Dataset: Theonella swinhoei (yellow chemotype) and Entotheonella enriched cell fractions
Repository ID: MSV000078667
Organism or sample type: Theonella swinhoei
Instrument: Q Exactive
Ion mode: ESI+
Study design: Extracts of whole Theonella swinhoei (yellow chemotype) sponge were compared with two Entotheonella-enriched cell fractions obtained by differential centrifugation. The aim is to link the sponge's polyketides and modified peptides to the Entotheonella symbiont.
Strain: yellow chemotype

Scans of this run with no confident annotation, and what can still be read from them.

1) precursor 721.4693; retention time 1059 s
* 521.294|29 = C23H46NaO11+
* 522.296|9
* 721.471|1000 = C35H70NaO13+ (precursor)
What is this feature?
[M+Na]+ of C35H70O13; a weak lead is CCCCCCCCCCCC(=O)OCCOCCOCCOCCOCCOCCOCCOCCOCCOCCOCCOC or something close to it. This ion alone may not settle the call.

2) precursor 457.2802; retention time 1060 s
* 69.071|69 = C5H9+
* 87.027|29
* 105.070|42 = C8H9+
* 133.065|195 = C9H9O+
* 134.073|99
* 135.081|1000 = C9H11O+
* 136.084|98
* 143.089|42 = C8H15S+
* 151.075|143 = C9H11O2+
* 165.037|294 = C9H9OS+
* 166.040|31
* 167.053|137 = C9H11OS+
* 179.053|140 = C10H11OS+
* 228.232|34
* 277.162|224 = C17H25OS+ (loss of C8H20O2S)
* 278.165|49
* 295.173|117 = C17H27O2S+ (loss of C8H18OS)
* 296.176|28
Annotation?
Likely formula C25H44O3S2 ([M+H]+, ion C25H45O3S2+).

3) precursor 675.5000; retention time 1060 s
* 103.076|169 = C5H11O2+
* 104.079|32
* 147.102|29
* 227.200|1000 = C14H27O2+
* 228.204|729
* 229.206|97
* 477.266|28
Best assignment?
Tentative composition C32H71N2O12+. This ion alone may not settle the call.

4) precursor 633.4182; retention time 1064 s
* 433.240|30 = C19H38NaO9+
* 434.244|7
* 633.418|1000 = C31H62NaO11+ (precursor)
What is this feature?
[M+Na]+ of C31H62O11; a weak lead is CCCCCCCCCCCC(=O)OCCOCCOCCOCCOCCOCCOCCOCCOCCOC or something close to it. This ion alone may not settle the call.

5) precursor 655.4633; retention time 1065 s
* 59.050|166 = C3H7O+
* 103.076|126 = C5H11O2+
* 227.201|1000 = C14H27O2+
* 228.204|158
Which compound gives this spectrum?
[M+H]+ of C33H66O12; a weak lead is CCCCCCCCCCCC(=O)OCCOCCOCCOCCOCCOCCOCCOCCOCCOCCOC or something close to it.
Possible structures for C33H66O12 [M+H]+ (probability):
  CCCCCCCCCCCC(=O)OCCOCCOCCOCCOCCOCCOCCOCCOCCOCCOC 57%
  not listed 43%

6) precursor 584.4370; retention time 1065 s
* 59.050|135 = C3H7O+
* 103.076|126 = C5H11O2+
* 227.201|1000 = C14H27O2+
* 228.204|176
What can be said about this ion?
[M+NH4]+ of C29H58O10; a weak lead is CCCCCCCCCCCC(=O)OCCOCCOCCOCCOCCOCCOCCOCCOC or something close to it. Class: Fatty Acyls.
Possible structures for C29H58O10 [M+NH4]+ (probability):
  CCCCCCCCCCCC(=O)OCCOCCOCCOCCOCCOCCOCCOCCOC 54%
  not listed 46%

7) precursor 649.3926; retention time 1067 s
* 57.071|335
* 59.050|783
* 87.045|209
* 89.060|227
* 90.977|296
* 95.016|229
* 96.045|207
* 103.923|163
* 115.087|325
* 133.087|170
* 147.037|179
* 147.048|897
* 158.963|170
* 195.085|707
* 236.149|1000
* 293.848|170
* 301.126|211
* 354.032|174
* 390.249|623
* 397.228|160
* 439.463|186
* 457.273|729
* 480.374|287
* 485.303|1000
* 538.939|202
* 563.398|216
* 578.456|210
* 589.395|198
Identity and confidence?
Composition C31H62KO11+; not identified further. This ion alone may not settle the call.

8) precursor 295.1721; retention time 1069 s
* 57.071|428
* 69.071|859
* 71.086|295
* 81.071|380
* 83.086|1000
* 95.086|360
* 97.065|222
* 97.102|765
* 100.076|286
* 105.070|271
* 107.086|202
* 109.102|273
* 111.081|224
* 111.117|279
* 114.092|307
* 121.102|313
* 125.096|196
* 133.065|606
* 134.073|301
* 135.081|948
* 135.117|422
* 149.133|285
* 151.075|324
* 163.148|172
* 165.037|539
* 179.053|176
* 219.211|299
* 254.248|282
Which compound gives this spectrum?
Small ions: 163.148 C12H19+, 149.133 C11H17+, 135.117 C10H15+, 121.102 C9H13+, 111.117 C8H15+, 109.102 C8H13+, 107.086 C8H11+, 105.070 C8H9+, 97.102 C7H13+, 97.065 C6H9O+, 95.086 C7H11+, 83.086 C6H11+, 81.071 C6H9+, 71.086 C5H11+, 69.071 C5H9+, 57.071 C4H9+.
